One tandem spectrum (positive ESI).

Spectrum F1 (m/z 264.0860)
50-100%	264.0853 [C13H14NO5+ (precursor)]
15-50%	67.0542 [C5H7+ (loss of C8H7NO5)] 95.0490 [C6H7O+ (loss of C7H7NO4)] 123.0550 124.0391 [C6H6NO2+ (loss of C7H8O3)]
4-15%	71.0491 [C4H7O+ (loss of C9H7NO4)] 79.0541 [C6H7+ (loss of C7H7NO5)] 83.0490 [C5H7O+ (loss of C8H7NO4)] 113.0594 [C6H9O2+ (loss of C7H5NO3)] 122.0710 123.0439 [C7H7O2+ (loss of C6H7NO3)] 141.0543 [C7H9O3+ (loss of C6H5NO2)] 183.0413 201.0519 223.0337
0-4%	69.0698 81.0698 [C6H9+ (loss of C7H5NO5)] 82.9891 85.0281 [C4H5O2+ (loss of C9H9NO3)] 95.0853 [C7H11+ (loss of C6H3NO5)] 96.0521 97.0648 [C6H9O+ (loss of C7H5NO4)] 99.0438 [C5H7O2+ (loss of C8H7NO3)] 106.0285 [C6H4NO+ (loss of C7H10O4)] 109.1011 111.0439 [C6H7O2+ (loss of C7H7NO3)] 118.0861 119.0702 127.0722 136.0615 139.0388 [C7H7O3+ (loss of C6H7NO2)] 159.0626 168.0778 174.1492 203.1065 245.2258
Annotation: Tentative composition C13H14NO5+. Estimated probability 0.59. Retention 0.3 min.

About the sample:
Organism listed for the study: Alternaria
MS platform: Q Exactive
Preparation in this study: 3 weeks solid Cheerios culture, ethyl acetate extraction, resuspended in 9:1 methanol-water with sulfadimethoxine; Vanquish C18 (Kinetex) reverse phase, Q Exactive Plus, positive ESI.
Material: fungal culture extract
Time: 3 weeks
Extract: ethyl acetate
Method: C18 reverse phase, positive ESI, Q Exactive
Project: Chemical and Genetic Fungal Diversity
Repository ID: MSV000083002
